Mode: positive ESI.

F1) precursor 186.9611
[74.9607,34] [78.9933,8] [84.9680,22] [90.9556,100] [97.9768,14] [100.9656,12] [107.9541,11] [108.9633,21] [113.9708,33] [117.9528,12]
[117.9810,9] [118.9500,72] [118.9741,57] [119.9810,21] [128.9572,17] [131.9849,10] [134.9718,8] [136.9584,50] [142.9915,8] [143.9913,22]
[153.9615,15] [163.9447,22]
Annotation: Likely inorganic or metal-containing ion. This scan alone may not settle the call. Eluted at 0.2 min.

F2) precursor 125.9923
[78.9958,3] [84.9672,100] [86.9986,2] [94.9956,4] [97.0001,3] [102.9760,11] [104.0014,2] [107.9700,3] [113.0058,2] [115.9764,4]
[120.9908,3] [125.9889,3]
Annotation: Likely inorganic or metal-containing ion. Eluted at 0.2 min.

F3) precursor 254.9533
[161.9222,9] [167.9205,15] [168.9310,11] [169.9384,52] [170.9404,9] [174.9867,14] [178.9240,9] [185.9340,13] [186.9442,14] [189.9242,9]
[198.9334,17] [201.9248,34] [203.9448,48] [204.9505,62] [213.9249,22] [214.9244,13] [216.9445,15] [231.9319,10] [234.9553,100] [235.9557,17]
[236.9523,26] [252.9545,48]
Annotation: Likely inorganic or metal-containing ion. This scan alone may not settle the call. Eluted at 0.2 min.

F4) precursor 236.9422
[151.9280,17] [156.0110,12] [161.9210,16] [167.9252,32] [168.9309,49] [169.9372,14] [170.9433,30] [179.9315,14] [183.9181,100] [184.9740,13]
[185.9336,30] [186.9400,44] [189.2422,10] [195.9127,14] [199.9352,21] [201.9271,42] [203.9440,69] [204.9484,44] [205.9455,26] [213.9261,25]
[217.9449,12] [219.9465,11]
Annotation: Likely inorganic or metal-containing ion. Eluted at 0.2 min.

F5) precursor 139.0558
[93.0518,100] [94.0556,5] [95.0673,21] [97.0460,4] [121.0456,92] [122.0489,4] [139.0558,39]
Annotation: Neutral losses: H2O to 121.0456, CO2 to 95.0673, CH2O2 to 93.0518. Eluted at 0.3 min.

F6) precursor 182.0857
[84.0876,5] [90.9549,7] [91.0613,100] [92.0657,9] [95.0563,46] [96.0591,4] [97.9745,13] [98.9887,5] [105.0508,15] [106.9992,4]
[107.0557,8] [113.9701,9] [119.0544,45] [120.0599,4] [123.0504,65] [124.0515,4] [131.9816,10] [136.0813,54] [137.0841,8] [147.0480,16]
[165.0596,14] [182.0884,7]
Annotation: Neutral losses: NH3 to 165.0596, CH2O2 to 136.0813. Eluted at 0.3 min.

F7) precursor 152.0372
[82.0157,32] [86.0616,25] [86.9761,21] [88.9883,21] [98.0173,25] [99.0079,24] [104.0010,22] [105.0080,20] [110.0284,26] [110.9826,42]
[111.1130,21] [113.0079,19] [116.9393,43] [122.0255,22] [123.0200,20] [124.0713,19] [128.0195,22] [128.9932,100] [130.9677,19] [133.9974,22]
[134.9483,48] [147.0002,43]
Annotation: Neutral losses: C2H2O to 110.0284. Eluted at 0.4 min.

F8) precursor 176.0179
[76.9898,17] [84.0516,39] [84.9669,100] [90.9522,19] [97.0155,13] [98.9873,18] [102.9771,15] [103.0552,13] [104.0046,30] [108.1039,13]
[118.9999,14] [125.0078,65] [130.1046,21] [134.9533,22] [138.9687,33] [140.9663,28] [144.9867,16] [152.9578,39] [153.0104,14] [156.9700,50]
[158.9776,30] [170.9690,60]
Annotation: Not annotated. Eluted at 0.5 min.

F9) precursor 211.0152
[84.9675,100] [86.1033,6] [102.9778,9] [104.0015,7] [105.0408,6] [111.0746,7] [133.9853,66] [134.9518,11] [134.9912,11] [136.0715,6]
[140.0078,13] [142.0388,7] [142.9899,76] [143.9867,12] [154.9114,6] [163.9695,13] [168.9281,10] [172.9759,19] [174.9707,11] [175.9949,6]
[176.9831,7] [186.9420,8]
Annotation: Likely inorganic or metal-containing ion. Eluted at 0.5 min.

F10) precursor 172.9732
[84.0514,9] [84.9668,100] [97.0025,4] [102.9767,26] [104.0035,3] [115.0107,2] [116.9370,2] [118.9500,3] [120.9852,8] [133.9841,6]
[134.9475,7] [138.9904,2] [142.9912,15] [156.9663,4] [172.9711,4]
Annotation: Likely inorganic or metal-containing ion. Eluted at 0.5 min.

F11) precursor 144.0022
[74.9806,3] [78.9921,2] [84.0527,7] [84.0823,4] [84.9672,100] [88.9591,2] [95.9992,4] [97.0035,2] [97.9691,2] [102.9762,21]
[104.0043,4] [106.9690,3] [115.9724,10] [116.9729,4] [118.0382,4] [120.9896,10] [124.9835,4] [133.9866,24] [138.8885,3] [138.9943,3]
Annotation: Likely inorganic or metal-containing ion. Eluted at 0.5 min.

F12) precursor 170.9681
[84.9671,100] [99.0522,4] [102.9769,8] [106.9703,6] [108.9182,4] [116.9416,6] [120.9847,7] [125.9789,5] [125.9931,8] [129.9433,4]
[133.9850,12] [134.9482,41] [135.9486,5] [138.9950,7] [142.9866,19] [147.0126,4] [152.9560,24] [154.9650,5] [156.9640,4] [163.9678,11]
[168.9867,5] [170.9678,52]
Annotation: Likely inorganic or metal-containing ion. Eluted at 0.6 min.

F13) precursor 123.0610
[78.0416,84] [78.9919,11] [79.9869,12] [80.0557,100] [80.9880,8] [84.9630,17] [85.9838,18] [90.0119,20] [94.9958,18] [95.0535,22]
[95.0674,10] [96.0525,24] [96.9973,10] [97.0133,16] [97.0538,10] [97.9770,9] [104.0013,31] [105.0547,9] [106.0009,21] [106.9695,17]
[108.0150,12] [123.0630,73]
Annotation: Neutral losses: CO to 95.0674, HNCO to 80.0557. Eluted at 0.6 min.

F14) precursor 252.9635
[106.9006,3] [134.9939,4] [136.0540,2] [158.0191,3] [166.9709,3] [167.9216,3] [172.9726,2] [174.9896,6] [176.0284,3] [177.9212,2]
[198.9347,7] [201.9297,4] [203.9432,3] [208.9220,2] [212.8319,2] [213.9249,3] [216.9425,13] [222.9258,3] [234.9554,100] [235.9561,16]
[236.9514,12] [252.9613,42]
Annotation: Likely inorganic or metal-containing ion. Eluted at 0.6 min.

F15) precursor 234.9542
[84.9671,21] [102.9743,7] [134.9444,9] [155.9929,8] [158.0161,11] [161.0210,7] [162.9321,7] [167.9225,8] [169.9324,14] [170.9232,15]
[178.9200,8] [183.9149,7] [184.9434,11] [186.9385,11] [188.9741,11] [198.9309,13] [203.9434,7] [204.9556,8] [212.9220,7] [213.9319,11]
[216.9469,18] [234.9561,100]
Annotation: Likely inorganic or metal-containing ion. This scan alone may not settle the call. Eluted at 0.7 min.

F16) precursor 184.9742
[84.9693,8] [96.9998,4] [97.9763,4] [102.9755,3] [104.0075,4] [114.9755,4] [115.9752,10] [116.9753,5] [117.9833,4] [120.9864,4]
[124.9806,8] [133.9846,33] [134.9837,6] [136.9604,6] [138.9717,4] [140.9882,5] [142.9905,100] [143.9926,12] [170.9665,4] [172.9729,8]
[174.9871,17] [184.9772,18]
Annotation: Likely inorganic or metal-containing ion. Eluted at 0.8 min.

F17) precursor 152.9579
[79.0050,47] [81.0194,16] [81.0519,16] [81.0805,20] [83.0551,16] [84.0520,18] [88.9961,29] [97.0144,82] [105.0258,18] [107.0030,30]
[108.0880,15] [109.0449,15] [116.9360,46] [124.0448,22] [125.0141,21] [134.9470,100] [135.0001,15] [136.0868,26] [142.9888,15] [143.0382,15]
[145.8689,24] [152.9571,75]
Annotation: Neutral losses: H2O to 134.9470. Eluted at 0.8 min.

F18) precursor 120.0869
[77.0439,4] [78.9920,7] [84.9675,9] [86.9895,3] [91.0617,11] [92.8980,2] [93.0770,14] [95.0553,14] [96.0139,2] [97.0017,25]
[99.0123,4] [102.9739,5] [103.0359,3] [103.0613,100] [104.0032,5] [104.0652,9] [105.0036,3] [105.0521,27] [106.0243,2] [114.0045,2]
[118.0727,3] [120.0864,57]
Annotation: Neutral losses: NH3 to 103.0613, HCN to 93.0770. Eluted at 0.8 min.

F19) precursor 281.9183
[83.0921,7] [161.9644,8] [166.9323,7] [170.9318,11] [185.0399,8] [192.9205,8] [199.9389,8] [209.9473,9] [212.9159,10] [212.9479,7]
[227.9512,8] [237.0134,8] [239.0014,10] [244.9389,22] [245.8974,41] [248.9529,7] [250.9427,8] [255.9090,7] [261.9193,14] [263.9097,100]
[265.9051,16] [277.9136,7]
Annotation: Neutral losses: H2O to 263.9097, 2 H2O to 245.8974. Eluted at 0.9 min.

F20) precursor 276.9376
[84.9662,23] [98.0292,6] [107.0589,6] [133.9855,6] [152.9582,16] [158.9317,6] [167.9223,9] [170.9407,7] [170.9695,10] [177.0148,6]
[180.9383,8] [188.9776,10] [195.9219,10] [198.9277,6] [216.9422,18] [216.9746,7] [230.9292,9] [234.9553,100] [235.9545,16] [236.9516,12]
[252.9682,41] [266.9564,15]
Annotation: Likely inorganic or metal-containing ion. This scan alone may not settle the call. Eluted at 0.9 min.

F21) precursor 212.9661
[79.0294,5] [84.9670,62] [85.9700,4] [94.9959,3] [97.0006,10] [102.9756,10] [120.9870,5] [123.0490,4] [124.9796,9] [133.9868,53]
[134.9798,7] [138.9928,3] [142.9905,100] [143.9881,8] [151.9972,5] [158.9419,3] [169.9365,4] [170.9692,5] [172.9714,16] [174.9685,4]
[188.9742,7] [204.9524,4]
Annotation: Likely inorganic or metal-containing ion. Eluted at 0.9 min.

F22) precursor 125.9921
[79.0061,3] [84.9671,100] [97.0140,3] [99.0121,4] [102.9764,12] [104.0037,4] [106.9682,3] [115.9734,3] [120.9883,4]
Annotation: Likely inorganic or metal-containing ion. Eluted at 0.9 min.

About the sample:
Instrument: impact
Method: organic extract, LC-MS positive
Run type: pooled QC
Project: Leishmania major ear infection Apr 2017
